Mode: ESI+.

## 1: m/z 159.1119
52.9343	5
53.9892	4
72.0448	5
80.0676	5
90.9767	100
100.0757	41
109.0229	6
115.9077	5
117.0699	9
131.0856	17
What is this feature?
Low-mass fragments fit 100.0757 C5H10NO+, 72.0448 C3H6NO+. RT = 580 s

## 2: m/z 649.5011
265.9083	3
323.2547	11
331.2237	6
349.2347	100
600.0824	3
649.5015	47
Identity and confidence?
Ranked ion formulas (unconfirmed): C37H70NaO7+ (score 0.10, explains 65%). RT = 530 s

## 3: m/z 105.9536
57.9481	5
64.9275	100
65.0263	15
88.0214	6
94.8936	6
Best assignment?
Reads as inorganic or metal-containing ion. RT = 549 s

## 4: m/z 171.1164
55.0547	28	C4H7+ (loss of C9H8)
69.0701	68	C5H9+ (loss of C8H6)
79.0543	11	C6H7+ (loss of C7H8)
81.0700	32	C6H9+ (loss of C7H6)
93.0699	31	C7H9+ (loss of C6H6)
95.0855	18	C7H11+ (loss of C6H4)
97.0648	21
97.1011	38
111.1167	19
121.1011	34
129.0697	37	C10H9+ (loss of C3H6)
139.1115	53
143.0855	21	C11H11+ (loss of C2H4)
171.1166	100	C13H15+ (precursor)
Which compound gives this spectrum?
Tentative composition C13H15+. RT = 456 s

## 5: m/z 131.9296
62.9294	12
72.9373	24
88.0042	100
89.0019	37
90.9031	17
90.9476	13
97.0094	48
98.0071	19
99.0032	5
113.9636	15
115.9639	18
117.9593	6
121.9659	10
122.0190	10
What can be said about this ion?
Probably not a sample metabolite as such: iron adduct ion, FeC2H3NCl+. This scan alone may not settle the call. RT = 718 s

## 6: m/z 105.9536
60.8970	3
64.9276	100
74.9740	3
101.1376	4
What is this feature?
Reads as inorganic or metal-containing ion. RT = 698 s

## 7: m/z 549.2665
55.0547	26	C4H7+
57.0704	7	C4H9+
81.0337	4	C5H5O+
83.0492	100	C5H7O+
85.0648	7	C5H9O+
109.0284	31	C6H5O2+
127.0390	5	C6H7O3+
183.1014	10	C10H15O3+
209.0804	6	C11H13O4+
265.1434	11	C15H21O4+
489.2442	5	C25H38NaO8+ (loss of C2H4O2)
549.2653	43	C27H42NaO10+ (precursor)
Best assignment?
Tentative composition C27H42NaO10+. RT = 469 s

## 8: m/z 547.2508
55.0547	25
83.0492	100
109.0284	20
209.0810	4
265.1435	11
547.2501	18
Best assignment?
Low-mass fragments fit 109.0284 C6H5O2+, 83.0492 C5H7O+, 55.0547 C4H7+. Ranked ion formulas (unconfirmed): C22H44O13P+ (score 0.44, explains 79%); C27H40NaO10+ (score 0.42, explains 79%). RT = 465 s

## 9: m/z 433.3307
69.0701	8	C5H9+
145.1007	7	C11H13+
147.1166	7	C11H15+
157.1003	4
159.1168	7	C12H15+
171.1155	5
173.1323	9	C13H17+
212.9892	4
253.1949	100
271.2053	79	C19H27O+ (loss of C8H18O3)
289.2159	77	C19H29O2+ (loss of C8H16O2)
290.2197	4
415.3528	6
433.3334	27	C27H45O4+ (precursor)
What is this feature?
Ion C27H45O4+, likely [M+H]+ of C27H44O4; structure open. Likely class: Prenol lipids. RT = 471 s.
Possible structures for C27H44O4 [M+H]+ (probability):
Gitogenin, CC1CCC2(OC1)OC1CC3C4CCC5CC(O)C(O)CC5(C)C4CCC3(C)C1C2C (0.19)
CC1CCC2(OC1)OC1CC3C4CCC5C(O)C(O)CCC5(C)C4CCC3(C)C1C2C (0.08)
5beta-spirostan-1beta,3alpha-diol, CC1CCC2(OC1)OC1CC3C4CCC5CC(O)CC(O)C5(C)C4CCC3(C)C1C2C (0.07)
Rockogenin, CC1CCC2(OC1)OC1CC3C4CCC5CC(O)CCC5(C)C4CC(O)C3(C)C1C2C (0.06)
Chlorogenin, CC1CCC2(OC1)OC1CC3C4CC(O)C5CC(O)CCC5(C)C4CCC3(C)C1C2C (0.05)
other (0.55)

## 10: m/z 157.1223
55.0547	46	C4H7+ (loss of C5H10O2)
69.0701	16	C5H9+ (loss of C4H8O2)
74.9376	15
79.0545	5	C6H7+ (loss of C3H10O2)
81.0700	11	C6H9+ (loss of C3H8O2)
83.0488	6	C5H7O+ (loss of C4H10O)
83.0856	55	C6H11+ (loss of C3H6O2)
97.1011	100	C7H13+ (loss of C2H4O2)
107.0854	13	C8H11+ (loss of CH6O2)
115.9640	47
125.0960	38	C8H13O+ (loss of CH4O)
129.0694	18
133.9743	18
142.0776	16
Identity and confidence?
Tentative composition C9H17O2+. RT = 459 s

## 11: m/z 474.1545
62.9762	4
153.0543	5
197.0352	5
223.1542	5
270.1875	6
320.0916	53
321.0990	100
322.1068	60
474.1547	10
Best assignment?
Ranked ion formulas (unconfirmed): C27H24NO7+ (score 0.89, explains 82%). If right, neutral C27H23NO7, [M+H]+. Assuming C27H24NO7+: fragment formulas: 322.1068 C19H16NO4+, 320.0916 C19H14NO4+, 153.0543 C8H9O3+. RT = 707 s

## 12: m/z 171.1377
55.0547	24	C4H7+ (loss of C6H12O2)
57.0703	6	C4H9+ (loss of C6H10O2)
67.0545	11	C5H7+ (loss of C5H12O2)
69.0701	100	C5H9+ (loss of C5H10O2)
79.0543	11	C6H7+ (loss of C4H12O2)
81.0699	45	C6H9+ (loss of C4H10O2)
83.0492	13	C5H7O+ (loss of C5H12O)
93.0698	33	C7H9+ (loss of C3H10O2)
95.0854	25	C7H11+ (loss of C3H8O2)
97.0647	25	C6H9O+ (loss of C4H10O)
97.1011	51	C7H13+ (loss of C3H6O2)
111.1167	26	C8H15+ (loss of C2H4O2)
121.1010	52
139.1115	81	C9H15O+ (loss of CH4O)
Best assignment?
Tentatively the lipid FA 9:1 methyl ester (C10H18O2, [M+H]+). RT = 482 s

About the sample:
Source given for the study: environmental samples
Mass spectrometer: Q Exactive
Method: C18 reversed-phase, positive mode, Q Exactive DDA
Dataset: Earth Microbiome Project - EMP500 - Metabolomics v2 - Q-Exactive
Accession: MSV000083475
